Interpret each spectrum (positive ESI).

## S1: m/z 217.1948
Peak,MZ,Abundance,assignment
1,55.0551,365,C4H7+
2,67.0550,247,C5H7+
3,81.0704,292,C6H9+
4,83.0497,431,
5,91.0545,186,C7H7+
6,93.0704,222,C7H9+
7,95.0858,448,C7H11+
8,105.0702,464,C8H9+
9,107.0857,335,C8H11+
10,109.1014,465,C8H13+
11,111.0443,470,
12,119.0856,497,C9H11+ (loss of C7H14)
13,121.1012,306,C9H13+ (loss of C7H12)
14,129.0546,201,
15,133.1012,413,C10H13+ (loss of C6H12)
16,147.1167,479,C11H15+ (loss of C5H10)
17,155.0701,663,
18,161.1323,444,C12H17+ (loss of C4H8)
19,173.0807,373,
20,175.1482,187,C13H19+ (loss of C3H6)
21,202.0258,746,
22,217.1948,999,C16H25+ (precursor)
Ion formula probably C16H25+. CE 27.5.

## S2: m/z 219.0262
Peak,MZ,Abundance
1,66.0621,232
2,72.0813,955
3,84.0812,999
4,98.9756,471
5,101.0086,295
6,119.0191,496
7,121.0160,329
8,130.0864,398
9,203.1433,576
No annotation. CE 27.5.

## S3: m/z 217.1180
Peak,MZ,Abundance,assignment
1,55.0550,467,C4H7+
2,70.0658,664,C4H8N+
3,72.0814,640,C4H10N+
4,83.0497,514,C5H7O+
5,86.0605,405,C4H8NO+
6,96.0447,312,C5H6NO+
7,101.0600,222,C5H9O2+
8,111.0442,741,C6H7O2+
9,116.0706,175,C5H10NO2+
10,119.0190,761,
11,127.0754,128,C7H11O2+ (loss of C2H6N2O2)
12,129.0546,244,C6H9O3+ (loss of C3H8N2O)
13,137.0293,278,
14,137.1072,298,C8H13N2+ (loss of CH4O4)
15,138.0912,470,C8H12NO+ (loss of CH5NO3)
16,145.0344,482,
17,155.0701,999,C8H11O3+ (loss of CH6N2O)
18,158.0809,223,C7H12NO3+ (loss of C2H5NO)
19,163.0449,263,
20,173.0807,605,C8H13O4+ (loss of CH4N2)
21,189.0239,174,
22,202.0258,425,
C9H17N2O4+; most likely C9H16N2O4 as [M+H]+. No structure assigned. CE 27.5.

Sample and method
Source given for the study: Catalpa ovata
MS platform: Q Exactive
Title: Reference metabolome of Catalpa ovata, several tissues, redundant spectra removed
